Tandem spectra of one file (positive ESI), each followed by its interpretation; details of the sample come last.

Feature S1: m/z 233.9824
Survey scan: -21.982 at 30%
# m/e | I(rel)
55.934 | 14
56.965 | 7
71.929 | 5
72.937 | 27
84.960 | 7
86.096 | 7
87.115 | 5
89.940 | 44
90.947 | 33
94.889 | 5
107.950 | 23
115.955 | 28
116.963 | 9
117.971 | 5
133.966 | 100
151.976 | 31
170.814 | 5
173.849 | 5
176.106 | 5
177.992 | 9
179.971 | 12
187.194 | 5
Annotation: Reads as inorganic or metal-containing ion. Elutes at 1.5 min. CE 35.

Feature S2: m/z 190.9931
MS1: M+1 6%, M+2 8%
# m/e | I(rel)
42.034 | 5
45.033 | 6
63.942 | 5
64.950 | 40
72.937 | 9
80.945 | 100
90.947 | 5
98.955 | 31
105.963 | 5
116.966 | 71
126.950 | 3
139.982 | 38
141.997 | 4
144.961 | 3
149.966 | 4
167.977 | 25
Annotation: Reads as inorganic or metal-containing ion. Elutes at 1.7 min. CE 35.

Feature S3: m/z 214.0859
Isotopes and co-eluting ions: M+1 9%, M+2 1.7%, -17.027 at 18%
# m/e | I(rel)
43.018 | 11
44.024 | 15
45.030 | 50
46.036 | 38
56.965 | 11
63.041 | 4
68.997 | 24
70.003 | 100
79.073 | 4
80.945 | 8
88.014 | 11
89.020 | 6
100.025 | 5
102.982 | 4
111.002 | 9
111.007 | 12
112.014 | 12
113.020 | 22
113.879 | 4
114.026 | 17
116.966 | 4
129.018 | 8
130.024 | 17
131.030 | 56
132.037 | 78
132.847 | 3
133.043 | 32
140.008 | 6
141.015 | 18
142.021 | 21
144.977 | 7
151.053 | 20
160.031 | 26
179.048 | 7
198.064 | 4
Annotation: By mass alone: 43.018 C2H3O+. Elutes at 1.6 min. CE 35.

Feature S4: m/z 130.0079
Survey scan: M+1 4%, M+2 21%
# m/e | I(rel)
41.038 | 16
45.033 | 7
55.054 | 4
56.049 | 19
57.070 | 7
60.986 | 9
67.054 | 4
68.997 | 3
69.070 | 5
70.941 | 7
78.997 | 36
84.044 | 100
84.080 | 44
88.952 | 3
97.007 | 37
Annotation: Unknown. Elutes at 1.7 min. CE 35.

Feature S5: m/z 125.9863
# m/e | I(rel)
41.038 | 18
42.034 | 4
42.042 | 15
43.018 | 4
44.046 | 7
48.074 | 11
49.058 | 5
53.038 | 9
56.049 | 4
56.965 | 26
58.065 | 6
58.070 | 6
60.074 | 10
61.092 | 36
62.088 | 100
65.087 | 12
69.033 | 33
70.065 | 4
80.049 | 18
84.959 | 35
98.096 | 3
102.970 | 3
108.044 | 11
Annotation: No confident match or formula. The spectrum may be mixed. Elutes at 1.7 min. CE 35.

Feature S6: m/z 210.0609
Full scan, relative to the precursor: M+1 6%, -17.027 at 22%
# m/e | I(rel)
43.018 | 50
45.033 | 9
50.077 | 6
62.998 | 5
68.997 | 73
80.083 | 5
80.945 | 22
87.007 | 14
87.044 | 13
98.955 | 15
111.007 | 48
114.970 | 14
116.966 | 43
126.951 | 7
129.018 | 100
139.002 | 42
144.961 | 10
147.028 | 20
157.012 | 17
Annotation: Likely Citric acid, O=C(O)CC(O)(CC(=O)O)C(=O)O (C6H8O7, [M+NH4]+). Class: Carboxylic acids and derivatives. Elutes at 1.6 min. CE 35.
Peak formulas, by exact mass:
- 157.012 C6H5O5+
- 147.028 C5H7O5+
- 129.018 C5H5O4+
- 111.007 C5H3O3+
- 87.044 C4H7O2+
- 87.007 C3H3O3+
- 68.997 C3HO2+
- 45.033 C2H5O+
- 43.018 C2H3O+
Chance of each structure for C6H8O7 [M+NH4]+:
- Citric acid, O=C(O)CC(O)(CC(=O)O)C(=O)O: 0.74
- 2-(dioxiran-3-ylmethyl)-2-hydroxybutanedioic acid, O=C(O)CC(O)(CC1OO1)C(=O)O: 0.06
- 2-[(3R)-3,5,5-trihydroxy-2-oxooxolan-3-yl]acetic acid, O=C(O)CC1(O)CC(O)(O)OC1=O: 0.06
- none of these: 0.14

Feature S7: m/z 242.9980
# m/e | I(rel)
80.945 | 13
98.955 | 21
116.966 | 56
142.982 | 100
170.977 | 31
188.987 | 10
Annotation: Reads as inorganic or metal-containing ion. Elutes at 1.5 min. CE 35.

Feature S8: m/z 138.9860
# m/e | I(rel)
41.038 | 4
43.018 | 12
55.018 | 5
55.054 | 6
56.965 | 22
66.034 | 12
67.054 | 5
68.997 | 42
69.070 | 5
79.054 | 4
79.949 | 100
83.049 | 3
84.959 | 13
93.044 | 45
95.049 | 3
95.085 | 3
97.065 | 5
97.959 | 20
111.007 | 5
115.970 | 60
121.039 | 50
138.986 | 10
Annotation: Reads as inorganic or metal-containing ion. The spectrum may be mixed. Elutes at 1.6 min. CE 35.

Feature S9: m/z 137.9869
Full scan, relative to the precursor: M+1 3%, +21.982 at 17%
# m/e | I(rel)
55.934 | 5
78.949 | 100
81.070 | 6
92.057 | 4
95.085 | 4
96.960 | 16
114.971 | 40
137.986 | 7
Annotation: Reads as inorganic or metal-containing ion. A better scan would help confirm this. Elutes at 1.7 min. CE 35.

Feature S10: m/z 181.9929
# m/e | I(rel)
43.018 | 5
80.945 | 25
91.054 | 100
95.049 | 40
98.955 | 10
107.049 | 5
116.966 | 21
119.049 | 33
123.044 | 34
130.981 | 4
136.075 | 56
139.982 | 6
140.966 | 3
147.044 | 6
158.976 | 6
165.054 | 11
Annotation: Reads as inorganic or metal-containing ion. A better scan would help confirm this. The spectrum may be mixed. Elutes at 1.7 min. CE 35.

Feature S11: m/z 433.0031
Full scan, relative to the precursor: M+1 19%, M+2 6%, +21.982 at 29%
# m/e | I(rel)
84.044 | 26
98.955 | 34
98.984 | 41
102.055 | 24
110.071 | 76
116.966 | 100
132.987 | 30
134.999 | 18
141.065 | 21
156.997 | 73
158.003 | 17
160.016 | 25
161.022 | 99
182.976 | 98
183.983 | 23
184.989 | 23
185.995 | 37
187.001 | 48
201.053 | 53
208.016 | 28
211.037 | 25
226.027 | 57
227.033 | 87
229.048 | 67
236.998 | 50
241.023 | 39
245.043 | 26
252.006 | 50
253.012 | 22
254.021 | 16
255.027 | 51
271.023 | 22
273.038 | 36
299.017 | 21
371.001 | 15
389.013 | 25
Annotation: By mass alone: 141.065 C6H9N2O2+, 110.071 C5H8N3+, 102.055 C4H8NO2+, 84.044 C4H6NO+. Possible markers: 110.071 (histidine immonium), 84.044 (glutamate or glutamine fragment). Elutes at 1.6 min. CE 35.

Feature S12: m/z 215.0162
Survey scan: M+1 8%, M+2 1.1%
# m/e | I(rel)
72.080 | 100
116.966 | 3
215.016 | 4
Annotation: Ion formula C6H8NaO7+; adduct and structure open. This ion alone may not settle the call. Some main peaks are unassigned, so the spectrum may be mixed. Elutes at 1.6 min. CE 35.

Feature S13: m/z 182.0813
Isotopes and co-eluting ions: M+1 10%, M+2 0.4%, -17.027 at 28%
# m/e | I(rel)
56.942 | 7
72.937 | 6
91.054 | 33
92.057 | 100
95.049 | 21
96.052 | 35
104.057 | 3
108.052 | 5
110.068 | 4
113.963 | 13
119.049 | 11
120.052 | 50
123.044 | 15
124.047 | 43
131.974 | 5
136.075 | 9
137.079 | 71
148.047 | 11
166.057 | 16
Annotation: Ion formula C9H12NO3+; adduct and structure open. Some main peaks are unassigned, so the spectrum may be mixed. Elutes at 1.7 min. CE 35.

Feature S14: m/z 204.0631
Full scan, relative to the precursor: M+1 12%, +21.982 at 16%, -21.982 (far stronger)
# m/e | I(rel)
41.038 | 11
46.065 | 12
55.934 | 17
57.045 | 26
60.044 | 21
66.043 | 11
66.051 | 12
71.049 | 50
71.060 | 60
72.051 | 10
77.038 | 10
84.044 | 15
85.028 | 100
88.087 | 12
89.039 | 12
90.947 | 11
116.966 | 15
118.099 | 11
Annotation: Tentative composition C9H11NNaO3+. This ion alone may not settle the call. Elutes at 1.7 min. CE 35.
Peak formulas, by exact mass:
- 89.039 C7H5+
- 85.028 C4H5O2+
- 84.044 C4H6NO+
- 77.038 C6H5+
- 71.049 C4H7O+
- 60.044 C2H6NO+
- 46.065 C2H8N+
- 41.038 C3H5+

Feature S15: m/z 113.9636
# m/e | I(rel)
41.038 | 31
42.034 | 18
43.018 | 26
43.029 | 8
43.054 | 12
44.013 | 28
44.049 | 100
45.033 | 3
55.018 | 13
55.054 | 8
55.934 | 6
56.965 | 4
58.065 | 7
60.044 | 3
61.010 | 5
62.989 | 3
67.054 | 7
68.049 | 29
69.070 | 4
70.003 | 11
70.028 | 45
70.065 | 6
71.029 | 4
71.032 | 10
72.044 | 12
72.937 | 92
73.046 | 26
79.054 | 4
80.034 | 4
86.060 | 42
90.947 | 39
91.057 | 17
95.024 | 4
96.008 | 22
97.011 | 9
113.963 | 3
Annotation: No confident match or formula. Elutes at 1.7 min. CE 35.

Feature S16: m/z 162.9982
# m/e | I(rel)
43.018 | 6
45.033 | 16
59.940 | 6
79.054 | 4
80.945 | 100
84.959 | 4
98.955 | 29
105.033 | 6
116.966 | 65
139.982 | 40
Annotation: Reads as inorganic or metal-containing ion. Elutes at 1.7 min. CE 35.

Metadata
Organism: Homo sapiens
Acquired on: Thermo Orbitrap Fusion Lumos Tribrid
Method: reversed-phase positive
Material: bone marrow serum
Clinical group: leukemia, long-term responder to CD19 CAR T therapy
Treatment: CD19 CAR T cell therapy
Time: day 28 after CAR T infusion
Sample metadata: sample source: Bone marrow serum
Project: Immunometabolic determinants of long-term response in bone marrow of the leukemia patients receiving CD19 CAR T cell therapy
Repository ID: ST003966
